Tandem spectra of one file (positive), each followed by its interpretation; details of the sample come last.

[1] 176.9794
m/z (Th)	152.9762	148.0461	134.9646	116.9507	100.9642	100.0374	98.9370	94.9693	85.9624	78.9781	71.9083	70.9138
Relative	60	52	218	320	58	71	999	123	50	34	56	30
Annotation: Likely inorganic or metal-containing ion. Estimated probability 0.80. RT 0.1 min.

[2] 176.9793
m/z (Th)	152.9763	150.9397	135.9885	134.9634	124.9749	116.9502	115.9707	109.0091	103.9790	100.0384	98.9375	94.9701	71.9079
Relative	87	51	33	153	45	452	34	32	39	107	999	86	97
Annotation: Likely inorganic or metal-containing ion. Estimated probability 0.80. RT 0.1 min.

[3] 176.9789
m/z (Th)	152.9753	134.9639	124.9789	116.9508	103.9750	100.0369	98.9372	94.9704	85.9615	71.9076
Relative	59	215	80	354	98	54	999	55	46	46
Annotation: Likely inorganic or metal-containing ion. Estimated probability 0.80. RT 0.1 min.

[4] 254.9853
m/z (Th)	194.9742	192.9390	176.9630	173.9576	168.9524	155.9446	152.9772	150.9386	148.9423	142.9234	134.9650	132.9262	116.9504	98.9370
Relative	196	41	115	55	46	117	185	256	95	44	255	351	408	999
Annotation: Likely inorganic or metal-containing ion. Estimated probability 0.80. RT 0.2 min.

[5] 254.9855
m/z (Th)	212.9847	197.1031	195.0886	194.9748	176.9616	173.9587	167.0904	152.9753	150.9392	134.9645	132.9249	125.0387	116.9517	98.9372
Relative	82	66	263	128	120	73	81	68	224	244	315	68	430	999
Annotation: Likely inorganic or metal-containing ion. Estimated probability 0.80. RT 0.5 min.

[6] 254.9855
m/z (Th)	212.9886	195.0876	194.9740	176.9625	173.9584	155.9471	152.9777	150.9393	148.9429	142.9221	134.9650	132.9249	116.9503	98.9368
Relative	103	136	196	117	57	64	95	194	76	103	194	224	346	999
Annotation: Likely inorganic or metal-containing ion. Estimated probability 0.80. RT 0.6 min.

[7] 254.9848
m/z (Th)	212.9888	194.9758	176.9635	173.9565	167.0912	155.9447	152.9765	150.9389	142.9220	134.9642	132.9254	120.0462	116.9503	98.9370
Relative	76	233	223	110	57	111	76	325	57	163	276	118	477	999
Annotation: Likely inorganic or metal-containing ion. Estimated probability 0.80. RT 0.6 min.

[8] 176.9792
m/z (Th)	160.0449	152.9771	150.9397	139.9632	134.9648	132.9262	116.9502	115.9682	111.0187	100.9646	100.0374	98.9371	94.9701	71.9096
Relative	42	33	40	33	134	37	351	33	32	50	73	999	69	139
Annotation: Likely inorganic or metal-containing ion. Estimated probability 0.80. RT 0.7 min.

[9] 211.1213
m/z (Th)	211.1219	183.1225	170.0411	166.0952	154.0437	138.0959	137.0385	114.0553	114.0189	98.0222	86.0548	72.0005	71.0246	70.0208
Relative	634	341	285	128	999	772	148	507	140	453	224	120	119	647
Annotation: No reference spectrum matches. No formula scored well. By mass alone: 114.0553 C5H8NO2+. RT 0.8 min.

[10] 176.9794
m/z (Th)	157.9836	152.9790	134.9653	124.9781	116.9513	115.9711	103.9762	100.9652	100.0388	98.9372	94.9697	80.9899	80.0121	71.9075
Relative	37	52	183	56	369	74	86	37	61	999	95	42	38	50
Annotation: Likely inorganic or metal-containing ion. Estimated probability 0.80. RT 0.8 min.

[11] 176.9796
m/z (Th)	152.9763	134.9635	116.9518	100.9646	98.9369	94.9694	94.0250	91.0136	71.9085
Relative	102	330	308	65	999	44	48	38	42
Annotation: Likely inorganic or metal-containing ion. Estimated probability 0.80. RT 0.8 min.

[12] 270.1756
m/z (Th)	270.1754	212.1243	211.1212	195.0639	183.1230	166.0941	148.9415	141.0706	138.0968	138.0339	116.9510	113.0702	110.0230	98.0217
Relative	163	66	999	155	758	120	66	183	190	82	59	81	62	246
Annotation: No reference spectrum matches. No formula scored well. RT 0.8 min.

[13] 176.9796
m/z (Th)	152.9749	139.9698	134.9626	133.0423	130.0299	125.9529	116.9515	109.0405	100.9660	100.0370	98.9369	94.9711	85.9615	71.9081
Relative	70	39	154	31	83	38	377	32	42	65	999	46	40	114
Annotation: Likely inorganic or metal-containing ion. Estimated probability 0.80. RT 0.9 min.

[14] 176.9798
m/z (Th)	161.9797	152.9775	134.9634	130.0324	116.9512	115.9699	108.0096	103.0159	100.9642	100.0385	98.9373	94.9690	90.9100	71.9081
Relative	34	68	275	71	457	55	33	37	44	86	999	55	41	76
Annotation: Likely inorganic or metal-containing ion. Estimated probability 0.80. RT 0.9 min.

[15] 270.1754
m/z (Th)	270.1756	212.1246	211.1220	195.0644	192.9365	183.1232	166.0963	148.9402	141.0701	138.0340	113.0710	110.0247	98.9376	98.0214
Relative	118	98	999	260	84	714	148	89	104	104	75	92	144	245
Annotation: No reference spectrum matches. No formula scored well. RT 0.9 min.

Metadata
Organism: Paenibacillus
Mass spectrometer: impact HD
Preparation in this study: Culture extracts by C18 SPE eluted with methanol; UltiMate 3000 UPLC, Kinetex C18 column (50x2.1 mm), Bruker maXis Impact Q-TOF, ESI positive mode.
Sample metadata: material: bacterial culture extract; treatment: coffee extract; medium: BHI; time: 96 h
Project: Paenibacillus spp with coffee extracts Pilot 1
